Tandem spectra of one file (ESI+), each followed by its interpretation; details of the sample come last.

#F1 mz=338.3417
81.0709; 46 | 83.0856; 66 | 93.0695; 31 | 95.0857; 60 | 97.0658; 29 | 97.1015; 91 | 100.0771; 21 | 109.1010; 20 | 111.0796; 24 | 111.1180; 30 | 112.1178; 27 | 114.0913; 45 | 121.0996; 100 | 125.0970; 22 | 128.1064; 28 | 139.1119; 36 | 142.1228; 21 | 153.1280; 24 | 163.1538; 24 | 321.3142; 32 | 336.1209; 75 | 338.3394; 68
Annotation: The ion is C22H44NO+. Retention 375 s.
Peaks:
338.3394 C22H44NO+ (precursor)
321.3142 C22H41O+ loss of NH3
153.1280 C10H17O+
142.1228 C8H16NO+
139.1119 C9H15O+
128.1064 C7H14NO+
125.0970 C8H13O+
114.0913 C6H12NO+
111.0796 C7H11O+
109.1010 C8H13+
97.1015 C7H13+
95.0857 C7H11+
93.0695 C7H9+
83.0856 C6H11+
81.0709 C6H9+

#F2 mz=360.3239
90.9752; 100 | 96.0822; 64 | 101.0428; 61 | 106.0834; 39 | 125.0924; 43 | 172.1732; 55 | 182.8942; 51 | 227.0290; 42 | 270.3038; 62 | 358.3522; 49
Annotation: The ion is C22H43NNaO+. Another ion of the same compound would help confirm this. Some main peaks are unassigned, so the spectrum may be mixed. Retention 388 s.

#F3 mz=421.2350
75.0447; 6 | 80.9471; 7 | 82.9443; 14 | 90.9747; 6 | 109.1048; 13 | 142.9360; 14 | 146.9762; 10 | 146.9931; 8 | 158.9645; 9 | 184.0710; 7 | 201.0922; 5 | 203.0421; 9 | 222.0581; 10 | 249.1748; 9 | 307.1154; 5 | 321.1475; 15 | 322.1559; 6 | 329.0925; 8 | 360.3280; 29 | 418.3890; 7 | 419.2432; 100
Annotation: Tentative composition C18H39NaO7P+. This scan alone may not settle the call. Some main peaks are unassigned, so the spectrum may be mixed. Retention 389 s.

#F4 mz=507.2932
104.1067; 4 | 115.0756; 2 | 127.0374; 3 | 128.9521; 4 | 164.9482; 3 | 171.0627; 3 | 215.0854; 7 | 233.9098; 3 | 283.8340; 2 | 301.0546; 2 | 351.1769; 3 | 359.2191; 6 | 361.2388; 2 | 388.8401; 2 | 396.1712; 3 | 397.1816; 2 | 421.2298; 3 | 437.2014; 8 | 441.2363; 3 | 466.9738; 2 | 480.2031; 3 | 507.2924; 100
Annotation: Tentative composition C26H44NaO8+. Retention 389 s.

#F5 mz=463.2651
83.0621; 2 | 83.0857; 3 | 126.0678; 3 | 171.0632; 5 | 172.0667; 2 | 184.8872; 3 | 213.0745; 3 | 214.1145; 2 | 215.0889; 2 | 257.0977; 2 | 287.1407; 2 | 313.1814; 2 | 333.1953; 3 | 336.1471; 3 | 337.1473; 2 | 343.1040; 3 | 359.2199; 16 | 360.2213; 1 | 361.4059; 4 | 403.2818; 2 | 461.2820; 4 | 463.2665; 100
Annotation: Tentative composition C24H40NaO7+. This scan alone may not settle the call. Retention 389 s.
Peaks:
463.2665 C24H40NaO7+ (precursor)
215.0889 C8H16NaO5+
171.0632 C6H12NaO4+
83.0857 C6H11+

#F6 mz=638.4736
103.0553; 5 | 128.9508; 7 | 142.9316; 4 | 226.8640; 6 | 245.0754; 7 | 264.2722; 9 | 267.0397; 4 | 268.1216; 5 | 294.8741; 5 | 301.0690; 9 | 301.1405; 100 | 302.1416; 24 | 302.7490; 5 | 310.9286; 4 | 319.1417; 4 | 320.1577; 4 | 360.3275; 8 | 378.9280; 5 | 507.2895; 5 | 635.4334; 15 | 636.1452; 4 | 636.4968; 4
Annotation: Tentative composition C33H69NO8P+. This scan alone may not settle the call. Retention 391 s.
Peaks:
301.1405 C11H26O7P+

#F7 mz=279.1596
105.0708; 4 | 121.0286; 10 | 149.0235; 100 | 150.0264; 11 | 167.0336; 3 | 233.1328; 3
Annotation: Likely formula C16H22O4 ([M+H]+, ion C16H23O4+). Likely class: Benzene and substituted derivatives. Retention 392 s.
Chance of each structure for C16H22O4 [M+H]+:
Octyl hydrogen phthalate, CCCCCCCCOC(=O)c1ccccc1C(=O)O (19%)
Diisobutyl phthalate, CC(C)COC(=O)c1ccccc1C(=O)OCC(C)C (9%)
Dibutyl phthalate, CCCCOC(=O)c1ccccc1C(=O)OCCCC (6%)
none of these (66%)
Peaks:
149.0235 C8H5O3+
121.0286 C7H5O2+
105.0708 C8H9+

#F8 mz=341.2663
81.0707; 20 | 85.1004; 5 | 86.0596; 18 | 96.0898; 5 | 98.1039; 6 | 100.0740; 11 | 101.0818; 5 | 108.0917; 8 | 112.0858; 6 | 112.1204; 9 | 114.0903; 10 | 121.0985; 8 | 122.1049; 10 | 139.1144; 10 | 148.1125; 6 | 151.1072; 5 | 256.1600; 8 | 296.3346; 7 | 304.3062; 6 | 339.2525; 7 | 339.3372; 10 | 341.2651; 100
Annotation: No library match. Formula: undetermined. Small ions: 148.1125 C10H14N+, 101.0818 C3H9N4+, 86.0596 C4H8NO+, 85.1004 C6H13+, 81.0707 C6H9+. Retention 394 s.

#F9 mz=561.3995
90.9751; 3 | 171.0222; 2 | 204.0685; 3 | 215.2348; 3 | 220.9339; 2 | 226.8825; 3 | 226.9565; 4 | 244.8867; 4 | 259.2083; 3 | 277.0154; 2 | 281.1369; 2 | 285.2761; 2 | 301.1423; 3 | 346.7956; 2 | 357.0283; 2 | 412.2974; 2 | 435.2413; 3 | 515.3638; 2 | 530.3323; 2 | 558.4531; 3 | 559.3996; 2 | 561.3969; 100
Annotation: Tentative composition C28H58NaO9+. This scan alone may not settle the call. Retention 394 s.

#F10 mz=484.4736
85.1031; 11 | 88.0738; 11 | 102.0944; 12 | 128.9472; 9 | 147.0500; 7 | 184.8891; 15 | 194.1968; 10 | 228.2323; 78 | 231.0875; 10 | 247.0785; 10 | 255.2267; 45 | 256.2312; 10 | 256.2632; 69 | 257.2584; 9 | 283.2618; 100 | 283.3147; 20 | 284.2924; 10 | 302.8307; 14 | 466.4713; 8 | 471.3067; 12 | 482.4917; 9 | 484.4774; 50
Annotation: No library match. Candidate ion formulas, none certain: C30H62NO3+ (score 0.34, explains 31%). Retention 398 s.

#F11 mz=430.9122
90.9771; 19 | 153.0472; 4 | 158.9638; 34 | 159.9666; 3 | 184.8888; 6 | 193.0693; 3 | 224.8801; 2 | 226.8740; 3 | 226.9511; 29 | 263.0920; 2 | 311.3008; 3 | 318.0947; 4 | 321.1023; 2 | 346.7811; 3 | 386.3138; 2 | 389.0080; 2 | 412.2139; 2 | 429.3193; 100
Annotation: Reads as inorganic or metal-containing ion. Retention 398 s.

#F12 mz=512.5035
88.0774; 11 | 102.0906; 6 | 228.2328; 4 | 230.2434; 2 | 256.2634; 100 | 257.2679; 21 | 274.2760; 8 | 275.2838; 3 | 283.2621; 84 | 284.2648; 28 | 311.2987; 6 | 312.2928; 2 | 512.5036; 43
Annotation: The ion is C32H66NO3+. This scan alone may not settle the call. Retention 405 s.
Peaks:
512.5036 C32H66NO3+ (precursor)
283.2621 C18H35O2+
256.2634 C16H34NO+
228.2328 C14H30NO+
102.0906 C5H12NO+

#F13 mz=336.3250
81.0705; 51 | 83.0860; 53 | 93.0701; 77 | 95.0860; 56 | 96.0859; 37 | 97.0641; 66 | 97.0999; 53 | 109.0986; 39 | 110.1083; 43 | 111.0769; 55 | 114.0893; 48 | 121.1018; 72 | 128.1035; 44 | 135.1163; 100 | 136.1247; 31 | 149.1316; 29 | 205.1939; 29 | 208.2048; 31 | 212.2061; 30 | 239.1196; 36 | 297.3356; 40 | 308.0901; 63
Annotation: The ion is C22H42NO+. This scan alone may not settle the call. Retention 406 s.

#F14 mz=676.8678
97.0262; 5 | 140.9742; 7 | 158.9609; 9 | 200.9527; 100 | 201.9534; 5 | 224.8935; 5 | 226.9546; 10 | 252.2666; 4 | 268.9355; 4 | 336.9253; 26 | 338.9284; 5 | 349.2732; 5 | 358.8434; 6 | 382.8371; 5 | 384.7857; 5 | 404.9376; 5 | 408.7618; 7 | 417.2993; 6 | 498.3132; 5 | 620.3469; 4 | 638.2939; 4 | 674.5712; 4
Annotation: Reads as inorganic or metal-containing ion. Retention 406 s.

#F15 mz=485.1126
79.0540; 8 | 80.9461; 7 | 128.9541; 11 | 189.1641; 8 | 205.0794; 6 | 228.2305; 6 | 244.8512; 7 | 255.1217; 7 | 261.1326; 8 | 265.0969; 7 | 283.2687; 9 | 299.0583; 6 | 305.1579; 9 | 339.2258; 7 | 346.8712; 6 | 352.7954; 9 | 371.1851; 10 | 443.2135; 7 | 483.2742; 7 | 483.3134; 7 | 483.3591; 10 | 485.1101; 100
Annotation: Tentative composition C23H21F3N2NaO3S+. Another ion of the same compound would help confirm this. Retention 410 s.

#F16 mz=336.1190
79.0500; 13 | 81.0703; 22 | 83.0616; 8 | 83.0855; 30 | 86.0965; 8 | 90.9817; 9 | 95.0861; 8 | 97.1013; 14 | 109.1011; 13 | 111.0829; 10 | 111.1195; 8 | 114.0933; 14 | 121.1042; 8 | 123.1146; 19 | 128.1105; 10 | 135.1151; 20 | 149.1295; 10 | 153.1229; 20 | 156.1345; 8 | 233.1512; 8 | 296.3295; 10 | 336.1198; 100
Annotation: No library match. Formula: undetermined. Small ions: 109.1011 C8H13+, 97.1013 C7H13+, 95.0861 C7H11+, 86.0965 C5H12N+, 83.0855 C6H11+, 81.0703 C6H9+. Commonly read as 86.0965 (leucine or isoleucine immonium), though other structures fit. Retention 410 s.

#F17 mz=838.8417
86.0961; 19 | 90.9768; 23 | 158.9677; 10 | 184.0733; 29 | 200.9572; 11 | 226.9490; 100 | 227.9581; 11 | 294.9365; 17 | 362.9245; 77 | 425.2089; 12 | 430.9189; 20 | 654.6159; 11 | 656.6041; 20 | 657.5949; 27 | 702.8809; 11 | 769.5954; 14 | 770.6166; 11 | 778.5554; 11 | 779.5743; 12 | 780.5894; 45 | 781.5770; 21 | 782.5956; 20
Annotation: Reads as salt cluster ion (C12H8O20F6Na11+). This scan alone may not settle the call. Retention 411 s.

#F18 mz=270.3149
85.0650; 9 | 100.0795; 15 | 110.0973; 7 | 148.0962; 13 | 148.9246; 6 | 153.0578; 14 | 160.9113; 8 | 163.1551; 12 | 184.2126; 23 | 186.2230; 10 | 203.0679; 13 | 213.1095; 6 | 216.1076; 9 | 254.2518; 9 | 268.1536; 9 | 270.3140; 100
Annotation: The ion is C18H40N+. This scan alone may not settle the call. Retention 411 s.

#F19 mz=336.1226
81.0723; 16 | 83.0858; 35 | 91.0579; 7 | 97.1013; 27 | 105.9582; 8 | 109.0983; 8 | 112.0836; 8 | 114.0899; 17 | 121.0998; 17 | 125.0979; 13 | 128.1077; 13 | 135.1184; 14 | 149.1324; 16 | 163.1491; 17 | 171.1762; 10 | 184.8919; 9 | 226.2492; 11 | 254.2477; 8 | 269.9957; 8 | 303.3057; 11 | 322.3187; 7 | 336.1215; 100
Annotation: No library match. Formula: undetermined. Small ions: 149.1324 C11H17+, 128.1077 C7H14NO+, 97.1013 C7H13+, 83.0858 C6H11+. Retention 412 s.

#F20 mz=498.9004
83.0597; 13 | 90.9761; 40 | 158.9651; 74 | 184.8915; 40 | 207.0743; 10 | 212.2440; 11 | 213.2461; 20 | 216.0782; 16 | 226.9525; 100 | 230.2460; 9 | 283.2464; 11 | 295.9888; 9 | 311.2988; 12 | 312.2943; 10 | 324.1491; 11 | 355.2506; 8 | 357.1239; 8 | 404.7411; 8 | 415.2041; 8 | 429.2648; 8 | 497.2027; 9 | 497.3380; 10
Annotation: Reads as inorganic or metal-containing ion. This scan alone may not settle the call. Retention 412 s.

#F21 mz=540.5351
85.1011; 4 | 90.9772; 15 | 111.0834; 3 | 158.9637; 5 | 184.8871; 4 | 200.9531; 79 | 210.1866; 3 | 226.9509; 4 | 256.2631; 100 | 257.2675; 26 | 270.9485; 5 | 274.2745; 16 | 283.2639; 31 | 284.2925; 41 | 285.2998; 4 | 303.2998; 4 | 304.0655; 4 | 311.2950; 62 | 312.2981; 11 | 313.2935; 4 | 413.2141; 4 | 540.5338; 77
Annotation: Tentative composition C34H70NO3+. This scan alone may not settle the call. Retention 413 s.
Peaks:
540.5338 C34H70NO3+ (precursor)
311.2950 C20H39O2+
283.2639 C18H35O2+
274.2745 C16H36NO2+
256.2631 C16H34NO+

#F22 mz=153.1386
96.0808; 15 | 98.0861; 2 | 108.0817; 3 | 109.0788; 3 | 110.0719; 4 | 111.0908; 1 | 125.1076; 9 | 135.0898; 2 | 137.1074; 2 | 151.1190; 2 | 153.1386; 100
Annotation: The ion is C9H17N2+. Likely class: Azepanes. This scan alone may not settle the call. Retention 413 s.
Peaks:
153.1386 C9H17N2+ (precursor)
137.1074 C8H13N2+ loss of CH4
125.1076 C7H13N2+ loss of C2H4
111.0908 C6H11N2+ loss of C3H6
108.0817 C7H10N+ loss of C2H7N
96.0808 C6H10N+ loss of C3H7N

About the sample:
Acquired on: maXis
Preparation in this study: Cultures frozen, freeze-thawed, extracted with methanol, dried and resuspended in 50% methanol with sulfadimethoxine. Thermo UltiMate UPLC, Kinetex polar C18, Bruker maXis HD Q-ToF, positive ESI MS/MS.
Sample: method: polar C18 reverse phase, positive ESI, maXis Q-ToF; run type: pooled QC
Title: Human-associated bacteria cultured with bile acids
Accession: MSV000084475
